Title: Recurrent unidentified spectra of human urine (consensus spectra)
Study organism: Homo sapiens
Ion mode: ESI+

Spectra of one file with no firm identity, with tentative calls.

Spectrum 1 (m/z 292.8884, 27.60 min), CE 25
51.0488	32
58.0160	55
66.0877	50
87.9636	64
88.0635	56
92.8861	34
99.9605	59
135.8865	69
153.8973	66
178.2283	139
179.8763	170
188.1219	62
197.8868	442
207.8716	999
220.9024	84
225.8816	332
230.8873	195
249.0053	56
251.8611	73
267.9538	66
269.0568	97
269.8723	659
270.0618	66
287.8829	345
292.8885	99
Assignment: Reads as inorganic or metal-containing ion.

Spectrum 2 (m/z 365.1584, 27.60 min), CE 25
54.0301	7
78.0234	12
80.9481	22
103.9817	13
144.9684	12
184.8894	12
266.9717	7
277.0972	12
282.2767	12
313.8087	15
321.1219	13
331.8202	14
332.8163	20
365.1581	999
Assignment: Ion formula probably C14H30KO8+. This ion alone may not settle the call.

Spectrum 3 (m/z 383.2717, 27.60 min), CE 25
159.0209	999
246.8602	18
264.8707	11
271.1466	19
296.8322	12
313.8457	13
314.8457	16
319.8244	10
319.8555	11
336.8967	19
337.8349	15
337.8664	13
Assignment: Tentative formulas, best first: C22H40O3P+, score 0.62. Top candidate: [M+H]+ of C22H39O3P.

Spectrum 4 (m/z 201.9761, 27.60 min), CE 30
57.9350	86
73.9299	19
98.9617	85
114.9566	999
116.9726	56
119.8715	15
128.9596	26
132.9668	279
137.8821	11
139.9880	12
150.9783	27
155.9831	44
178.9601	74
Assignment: Reads as inorganic or metal-containing ion.

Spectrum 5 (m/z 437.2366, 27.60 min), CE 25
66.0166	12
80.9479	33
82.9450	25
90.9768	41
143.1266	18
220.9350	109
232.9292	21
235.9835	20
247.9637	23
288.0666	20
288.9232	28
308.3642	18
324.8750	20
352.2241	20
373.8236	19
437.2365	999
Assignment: Ion formula probably C18H38NaO10+. This ion alone may not settle the call.

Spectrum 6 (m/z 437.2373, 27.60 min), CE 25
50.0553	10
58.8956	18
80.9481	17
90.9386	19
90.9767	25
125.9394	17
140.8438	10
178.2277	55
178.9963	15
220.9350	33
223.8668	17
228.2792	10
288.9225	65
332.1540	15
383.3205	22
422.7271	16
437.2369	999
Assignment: Ion formula probably C18H38NaO10+. This ion alone may not settle the call.

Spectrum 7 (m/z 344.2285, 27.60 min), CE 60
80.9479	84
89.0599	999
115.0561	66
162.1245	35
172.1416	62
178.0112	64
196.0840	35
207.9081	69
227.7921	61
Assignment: Tentatively heptaethylene glycol, OCCOCCOCCOCCOCCOCCOCCO (C14H30O8, [M+NH4]+).
Assigned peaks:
  m/z 89.0599 C4H9O2+
Ranked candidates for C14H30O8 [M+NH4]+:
  0.64 heptaethylene glycol, OCCOCCOCCOCCOCCOCCOCCO
  0.36 other

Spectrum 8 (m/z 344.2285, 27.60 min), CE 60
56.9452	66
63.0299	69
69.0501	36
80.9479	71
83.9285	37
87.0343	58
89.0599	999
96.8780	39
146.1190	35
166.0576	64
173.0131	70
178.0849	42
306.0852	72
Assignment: Likely heptaethylene glycol, OCCOCCOCCOCCOCCOCCOCCO (C14H30O8, [M+NH4]+). A better scan would help confirm this.
Assigned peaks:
  m/z 89.0599 C4H9O2+ from *CCOCCO
Ranked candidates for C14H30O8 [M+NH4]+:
  0.81 heptaethylene glycol, OCCOCCOCCOCCOCCOCCOCCO
  0.19 other

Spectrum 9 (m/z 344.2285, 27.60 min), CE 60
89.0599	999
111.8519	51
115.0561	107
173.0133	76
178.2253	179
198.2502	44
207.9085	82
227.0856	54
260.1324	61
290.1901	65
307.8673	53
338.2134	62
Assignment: Likely heptaethylene glycol, OCCOCCOCCOCCOCCOCCOCCO (C14H30O8, [M+NH4]+).
Assigned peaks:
  m/z 89.0599 C4H9O2+ from *CCOCCO
Ranked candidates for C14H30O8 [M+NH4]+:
  0.87 heptaethylene glycol, OCCOCCOCCOCCOCCOCCOCCO
  0.13 other

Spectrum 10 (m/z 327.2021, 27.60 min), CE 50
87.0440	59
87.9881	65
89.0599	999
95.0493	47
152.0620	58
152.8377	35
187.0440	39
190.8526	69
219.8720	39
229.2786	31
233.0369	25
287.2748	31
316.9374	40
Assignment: Likely heptaethylene glycol, OCCOCCOCCOCCOCCOCCOCCO (C14H30O8, [M+H]+).
Assigned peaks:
  m/z 87.0440 C4H7O2+
  m/z 89.0599 C4H9O2+ from *CCOCCO
  m/z 95.0493 C6H7O+
Ranked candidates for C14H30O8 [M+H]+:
  0.87 heptaethylene glycol, OCCOCCOCCOCCOCCOCCOCCO
  0.13 other

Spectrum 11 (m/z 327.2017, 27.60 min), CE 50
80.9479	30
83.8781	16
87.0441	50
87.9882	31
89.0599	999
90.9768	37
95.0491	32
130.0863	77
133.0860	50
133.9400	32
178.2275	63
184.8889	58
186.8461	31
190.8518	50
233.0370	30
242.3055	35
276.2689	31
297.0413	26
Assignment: heptaethylene glycol, OCCOCCOCCOCCOCCOCCOCCO; C14H30O8, [M+H]+. No standard was run. Likely class: Organooxygen compounds. A better scan would help confirm this.
Assigned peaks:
  m/z 87.0441 C4H7O2+
  m/z 89.0599 C4H9O2+ from *CCOCCO
  m/z 133.0860 C6H13O3+ from *CCOCCOCCO
Ranked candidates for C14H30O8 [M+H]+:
  0.93 heptaethylene glycol, OCCOCCOCCOCCOCCOCCOCCO
  0.07 other

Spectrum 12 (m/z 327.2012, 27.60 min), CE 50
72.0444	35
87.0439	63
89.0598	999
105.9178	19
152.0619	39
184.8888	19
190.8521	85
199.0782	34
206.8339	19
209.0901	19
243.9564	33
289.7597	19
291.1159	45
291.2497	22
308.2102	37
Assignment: [M+H]+ of C14H30O8; a weak lead is heptaethylene glycol, OCCOCCOCCOCCOCCOCCOCCO or something close to it.
Assigned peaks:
  m/z 87.0439 C4H7O2+
  m/z 89.0598 C4H9O2+
Ranked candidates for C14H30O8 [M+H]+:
  0.45 heptaethylene glycol, OCCOCCOCCOCCOCCOCCOCCO
  0.55 other

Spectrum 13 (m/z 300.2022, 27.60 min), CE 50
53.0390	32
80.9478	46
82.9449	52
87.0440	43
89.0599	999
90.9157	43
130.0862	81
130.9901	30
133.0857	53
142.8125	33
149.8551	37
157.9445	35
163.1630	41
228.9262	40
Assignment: Likely Hexaethylene glycol, OCCOCCOCCOCCOCCOCCO (C12H26O7, [M+NH4]+). Likely class: Organooxygen compounds.
Assigned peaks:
  m/z 87.0440 C4H7O2+
  m/z 89.0599 C4H9O2+ from *CCOCCO
  m/z 133.0857 C6H13O3+ from *CCOCCOCCO
Ranked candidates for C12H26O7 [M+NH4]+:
  0.86 Hexaethylene glycol, OCCOCCOCCOCCOCCOCCO
  0.14 other

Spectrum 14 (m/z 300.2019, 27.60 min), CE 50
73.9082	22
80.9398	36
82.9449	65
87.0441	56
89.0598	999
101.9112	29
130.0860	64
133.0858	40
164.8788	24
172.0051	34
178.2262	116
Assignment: Likely Hexaethylene glycol, OCCOCCOCCOCCOCCOCCO (C12H26O7, [M+NH4]+). Likely class: Organooxygen compounds.
Assigned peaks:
  m/z 87.0441 C4H7O2+
  m/z 89.0598 C4H9O2+ from *CCOCCO
  m/z 133.0858 C6H13O3+ from *CCOCCOCCO
Ranked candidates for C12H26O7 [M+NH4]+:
  0.87 Hexaethylene glycol, OCCOCCOCCOCCOCCOCCO
  0.13 other

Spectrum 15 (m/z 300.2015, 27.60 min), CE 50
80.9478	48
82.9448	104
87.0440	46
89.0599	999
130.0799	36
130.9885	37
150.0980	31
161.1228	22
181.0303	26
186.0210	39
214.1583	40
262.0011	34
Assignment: [M+NH4]+ of C12H26O7; a weak lead is Hexaethylene glycol, OCCOCCOCCOCCOCCOCCO or something close to it. Likely class: Organooxygen compounds. A better scan would help confirm this.
Assigned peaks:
  m/z 87.0440 C4H7O2+
  m/z 89.0599 C4H9O2+
Ranked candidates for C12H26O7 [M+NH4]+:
  0.36 Hexaethylene glycol, OCCOCCOCCOCCOCCOCCO
  0.64 other
